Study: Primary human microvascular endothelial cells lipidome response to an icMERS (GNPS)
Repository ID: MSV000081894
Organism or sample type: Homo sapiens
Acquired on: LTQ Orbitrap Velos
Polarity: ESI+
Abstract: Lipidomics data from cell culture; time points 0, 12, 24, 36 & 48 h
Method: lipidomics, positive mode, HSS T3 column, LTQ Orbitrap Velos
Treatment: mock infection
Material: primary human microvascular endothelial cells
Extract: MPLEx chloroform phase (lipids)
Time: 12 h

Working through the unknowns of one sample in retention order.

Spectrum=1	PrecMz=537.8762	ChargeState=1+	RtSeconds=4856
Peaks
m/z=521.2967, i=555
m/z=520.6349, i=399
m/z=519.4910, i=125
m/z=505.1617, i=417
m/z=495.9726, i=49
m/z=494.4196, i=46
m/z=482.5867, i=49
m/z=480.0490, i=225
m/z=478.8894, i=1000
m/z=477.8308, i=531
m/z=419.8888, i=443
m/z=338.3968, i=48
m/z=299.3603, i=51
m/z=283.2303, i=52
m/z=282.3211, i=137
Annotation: Likely inorganic or metal-containing ion. This scan alone may not settle the call. (p = 0.78)

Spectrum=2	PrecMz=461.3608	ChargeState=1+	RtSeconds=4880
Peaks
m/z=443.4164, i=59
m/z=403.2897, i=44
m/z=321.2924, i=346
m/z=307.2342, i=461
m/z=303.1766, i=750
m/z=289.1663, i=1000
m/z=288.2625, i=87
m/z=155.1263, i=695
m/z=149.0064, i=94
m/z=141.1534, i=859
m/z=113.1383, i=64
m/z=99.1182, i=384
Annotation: Ion formula probably C29H49O4+. Another ion of the same compound would help confirm this. Some main peaks are unassigned, so the spectrum may be mixed.

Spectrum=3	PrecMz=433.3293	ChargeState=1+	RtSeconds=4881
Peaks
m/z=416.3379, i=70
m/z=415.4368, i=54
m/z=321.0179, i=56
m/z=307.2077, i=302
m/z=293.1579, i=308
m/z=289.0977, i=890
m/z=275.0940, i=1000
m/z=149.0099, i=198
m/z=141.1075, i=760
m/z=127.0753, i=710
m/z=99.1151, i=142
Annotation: Ion formula probably C27H45O4+. Some main peaks are unassigned, so the spectrum may be mixed.

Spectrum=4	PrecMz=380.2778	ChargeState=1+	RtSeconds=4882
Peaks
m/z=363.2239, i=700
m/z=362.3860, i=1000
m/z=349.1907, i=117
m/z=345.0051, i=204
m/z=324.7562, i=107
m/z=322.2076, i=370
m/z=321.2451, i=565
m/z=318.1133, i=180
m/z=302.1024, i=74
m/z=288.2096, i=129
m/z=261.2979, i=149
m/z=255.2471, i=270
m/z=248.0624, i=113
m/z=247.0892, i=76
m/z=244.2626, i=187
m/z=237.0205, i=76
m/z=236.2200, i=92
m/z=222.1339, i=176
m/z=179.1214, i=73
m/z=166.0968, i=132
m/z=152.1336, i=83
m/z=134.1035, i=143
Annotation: Ion formula probably C22H38NO4+.

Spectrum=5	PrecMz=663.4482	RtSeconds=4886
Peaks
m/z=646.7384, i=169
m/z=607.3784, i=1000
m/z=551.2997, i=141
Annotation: Ion formula probably C37H59N8OS+. This scan alone may not settle the call. Some main peaks are unassigned, so the spectrum may be mixed.

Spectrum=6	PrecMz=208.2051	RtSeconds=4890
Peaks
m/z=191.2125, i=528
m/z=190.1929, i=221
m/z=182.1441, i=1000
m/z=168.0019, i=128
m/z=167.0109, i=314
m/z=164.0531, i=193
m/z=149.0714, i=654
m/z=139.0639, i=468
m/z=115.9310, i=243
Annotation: Ion formula probably C14H26N+. Some main peaks are unassigned, so the spectrum may be mixed.

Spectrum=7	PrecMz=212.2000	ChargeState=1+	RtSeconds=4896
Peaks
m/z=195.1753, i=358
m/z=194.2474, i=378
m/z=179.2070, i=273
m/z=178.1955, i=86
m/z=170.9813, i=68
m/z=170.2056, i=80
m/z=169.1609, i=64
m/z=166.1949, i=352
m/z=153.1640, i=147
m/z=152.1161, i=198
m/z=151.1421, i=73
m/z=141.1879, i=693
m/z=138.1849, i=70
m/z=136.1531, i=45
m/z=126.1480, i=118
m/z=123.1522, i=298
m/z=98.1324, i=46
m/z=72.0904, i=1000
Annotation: Ion formula probably C13H26NO+. Some main peaks are unassigned, so the spectrum may be mixed.

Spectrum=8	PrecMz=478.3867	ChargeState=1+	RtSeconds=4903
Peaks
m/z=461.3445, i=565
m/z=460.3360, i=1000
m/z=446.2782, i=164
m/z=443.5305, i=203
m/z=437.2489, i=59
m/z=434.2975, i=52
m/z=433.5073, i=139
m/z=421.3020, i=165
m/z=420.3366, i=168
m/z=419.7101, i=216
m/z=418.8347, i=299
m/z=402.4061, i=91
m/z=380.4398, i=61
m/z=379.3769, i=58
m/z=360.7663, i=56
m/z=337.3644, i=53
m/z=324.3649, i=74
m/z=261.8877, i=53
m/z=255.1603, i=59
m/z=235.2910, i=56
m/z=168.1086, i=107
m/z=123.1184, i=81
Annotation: Ion formula probably C29H52NO4+. This scan alone may not settle the call. Some main peaks are unassigned, so the spectrum may be mixed.

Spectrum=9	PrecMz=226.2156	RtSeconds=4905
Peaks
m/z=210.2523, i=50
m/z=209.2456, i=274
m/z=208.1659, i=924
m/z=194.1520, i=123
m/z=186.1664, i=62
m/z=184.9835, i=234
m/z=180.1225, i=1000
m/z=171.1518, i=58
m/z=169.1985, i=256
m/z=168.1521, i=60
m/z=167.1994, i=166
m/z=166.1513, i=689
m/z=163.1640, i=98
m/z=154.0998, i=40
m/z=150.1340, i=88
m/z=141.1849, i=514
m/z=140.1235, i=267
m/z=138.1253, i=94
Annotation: Ion formula probably C14H28NO+. Another ion of the same compound would help confirm this. Some main peaks are unassigned, so the spectrum may be mixed.

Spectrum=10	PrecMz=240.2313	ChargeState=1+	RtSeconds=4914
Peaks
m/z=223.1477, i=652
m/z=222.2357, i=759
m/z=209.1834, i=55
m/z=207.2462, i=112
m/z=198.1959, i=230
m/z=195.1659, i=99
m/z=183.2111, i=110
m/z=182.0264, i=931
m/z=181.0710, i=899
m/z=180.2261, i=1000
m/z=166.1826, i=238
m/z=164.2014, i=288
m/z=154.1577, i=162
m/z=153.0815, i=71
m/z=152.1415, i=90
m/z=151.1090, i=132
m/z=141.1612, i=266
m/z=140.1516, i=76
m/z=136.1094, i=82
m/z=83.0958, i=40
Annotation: Ion formula probably C15H30NO+. Some main peaks are unassigned, so the spectrum may be mixed.

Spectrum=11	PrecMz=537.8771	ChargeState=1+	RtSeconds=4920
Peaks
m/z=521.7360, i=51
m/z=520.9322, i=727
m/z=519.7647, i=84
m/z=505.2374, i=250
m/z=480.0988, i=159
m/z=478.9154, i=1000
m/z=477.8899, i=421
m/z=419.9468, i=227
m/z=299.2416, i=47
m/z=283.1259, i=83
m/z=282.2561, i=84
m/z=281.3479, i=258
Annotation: Likely inorganic or metal-containing ion. This scan alone may not settle the call. (p = 0.78)

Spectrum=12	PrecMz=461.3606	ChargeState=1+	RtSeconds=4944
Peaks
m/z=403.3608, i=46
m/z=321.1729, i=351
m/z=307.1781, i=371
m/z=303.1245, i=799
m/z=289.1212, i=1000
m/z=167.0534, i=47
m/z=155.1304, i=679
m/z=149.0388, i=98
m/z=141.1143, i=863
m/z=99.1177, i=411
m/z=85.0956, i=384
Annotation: Ion formula probably C29H49O4+. Another ion of the same compound would help confirm this. Some main peaks are unassigned, so the spectrum may be mixed.

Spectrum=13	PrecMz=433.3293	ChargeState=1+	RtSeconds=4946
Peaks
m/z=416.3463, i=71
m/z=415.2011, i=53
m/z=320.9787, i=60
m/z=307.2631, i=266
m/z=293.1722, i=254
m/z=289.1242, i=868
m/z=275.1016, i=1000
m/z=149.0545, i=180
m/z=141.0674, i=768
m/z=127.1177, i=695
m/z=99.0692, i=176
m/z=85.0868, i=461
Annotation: Ion formula probably C27H45O4+. This scan alone may not settle the call. Some main peaks are unassigned, so the spectrum may be mixed.

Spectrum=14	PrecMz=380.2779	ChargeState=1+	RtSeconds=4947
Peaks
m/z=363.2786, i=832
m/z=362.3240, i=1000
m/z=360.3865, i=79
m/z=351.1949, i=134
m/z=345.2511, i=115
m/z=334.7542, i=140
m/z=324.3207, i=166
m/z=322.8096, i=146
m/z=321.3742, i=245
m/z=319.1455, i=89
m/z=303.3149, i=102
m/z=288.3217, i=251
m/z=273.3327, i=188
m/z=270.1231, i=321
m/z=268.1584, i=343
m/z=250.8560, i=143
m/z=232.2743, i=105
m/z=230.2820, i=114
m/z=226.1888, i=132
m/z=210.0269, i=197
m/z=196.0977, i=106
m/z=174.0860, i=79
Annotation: Ion formula probably C22H38NO4+. Some main peaks are unassigned, so the spectrum may be mixed.

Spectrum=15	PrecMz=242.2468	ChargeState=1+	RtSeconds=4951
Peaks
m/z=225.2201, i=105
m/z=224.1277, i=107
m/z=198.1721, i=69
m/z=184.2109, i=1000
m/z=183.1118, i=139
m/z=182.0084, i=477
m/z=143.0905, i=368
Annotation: Ion formula probably C15H32NO+. Some main peaks are unassigned, so the spectrum may be mixed.

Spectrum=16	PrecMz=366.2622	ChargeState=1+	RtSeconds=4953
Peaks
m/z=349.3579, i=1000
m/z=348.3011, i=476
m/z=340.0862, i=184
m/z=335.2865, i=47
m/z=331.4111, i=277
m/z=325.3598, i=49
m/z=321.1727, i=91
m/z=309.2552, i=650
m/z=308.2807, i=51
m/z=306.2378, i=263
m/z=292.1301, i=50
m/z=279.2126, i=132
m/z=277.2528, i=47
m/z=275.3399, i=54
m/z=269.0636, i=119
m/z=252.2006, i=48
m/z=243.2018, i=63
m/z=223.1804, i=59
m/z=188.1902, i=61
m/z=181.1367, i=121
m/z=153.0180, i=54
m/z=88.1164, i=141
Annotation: Ion formula probably C21H36NO4+. This scan alone may not settle the call. Some main peaks are unassigned, so the spectrum may be mixed.

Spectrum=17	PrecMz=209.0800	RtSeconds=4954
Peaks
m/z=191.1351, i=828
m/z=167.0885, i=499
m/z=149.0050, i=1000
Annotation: Ion formula probably C11H13O4+. Some main peaks are unassigned, so the spectrum may be mixed.

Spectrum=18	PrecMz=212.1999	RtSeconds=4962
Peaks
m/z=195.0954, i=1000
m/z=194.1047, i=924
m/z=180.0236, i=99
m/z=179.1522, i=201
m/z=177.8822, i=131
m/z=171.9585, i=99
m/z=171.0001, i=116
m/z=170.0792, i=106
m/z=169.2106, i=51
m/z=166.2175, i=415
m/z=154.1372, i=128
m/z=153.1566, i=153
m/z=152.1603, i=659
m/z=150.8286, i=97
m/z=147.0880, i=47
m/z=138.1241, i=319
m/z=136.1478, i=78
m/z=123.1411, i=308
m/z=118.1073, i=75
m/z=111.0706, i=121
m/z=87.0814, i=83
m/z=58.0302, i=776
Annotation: Ion formula probably C13H26NO+. This scan alone may not settle the call. Some main peaks are unassigned, so the spectrum may be mixed.

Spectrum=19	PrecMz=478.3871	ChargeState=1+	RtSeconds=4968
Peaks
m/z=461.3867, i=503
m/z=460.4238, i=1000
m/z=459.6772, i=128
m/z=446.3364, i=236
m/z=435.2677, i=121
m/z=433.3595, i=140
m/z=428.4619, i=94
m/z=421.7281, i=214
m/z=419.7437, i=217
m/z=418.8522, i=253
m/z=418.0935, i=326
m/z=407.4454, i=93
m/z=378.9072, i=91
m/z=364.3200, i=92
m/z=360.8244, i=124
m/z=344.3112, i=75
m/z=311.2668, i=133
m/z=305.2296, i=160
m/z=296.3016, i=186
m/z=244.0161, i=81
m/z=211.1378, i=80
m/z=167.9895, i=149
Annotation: Ion formula probably C29H52NO4+.

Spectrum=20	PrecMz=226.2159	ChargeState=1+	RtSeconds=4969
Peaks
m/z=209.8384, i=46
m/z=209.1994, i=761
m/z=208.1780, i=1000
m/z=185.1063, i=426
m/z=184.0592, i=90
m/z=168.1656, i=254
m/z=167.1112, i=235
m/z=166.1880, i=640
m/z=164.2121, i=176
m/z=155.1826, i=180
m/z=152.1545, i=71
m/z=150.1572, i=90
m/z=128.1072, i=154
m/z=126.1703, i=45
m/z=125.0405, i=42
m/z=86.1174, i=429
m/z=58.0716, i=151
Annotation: Ion formula probably C14H28NO+. Another ion of the same compound would help confirm this. Some main peaks are unassigned, so the spectrum may be mixed.

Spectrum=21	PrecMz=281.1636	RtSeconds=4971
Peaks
m/z=263.3257, i=98
m/z=245.2613, i=46
m/z=207.0904, i=1000, ann=C14H11N2+
m/z=206.0942, i=409
m/z=205.0678, i=184
m/z=151.0137, i=156
m/z=150.0336, i=153
m/z=149.0340, i=106
Annotation: Ion formula probably C18H21N2O+. (p = 0.58)

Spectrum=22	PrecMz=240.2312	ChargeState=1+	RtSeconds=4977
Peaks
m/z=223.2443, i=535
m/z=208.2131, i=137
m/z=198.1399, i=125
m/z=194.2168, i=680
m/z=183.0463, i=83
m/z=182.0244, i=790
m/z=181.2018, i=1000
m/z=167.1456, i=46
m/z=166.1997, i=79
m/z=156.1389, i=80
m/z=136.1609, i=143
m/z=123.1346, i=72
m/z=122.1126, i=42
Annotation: Ion formula probably C15H30NO+. Some main peaks are unassigned, so the spectrum may be mixed.
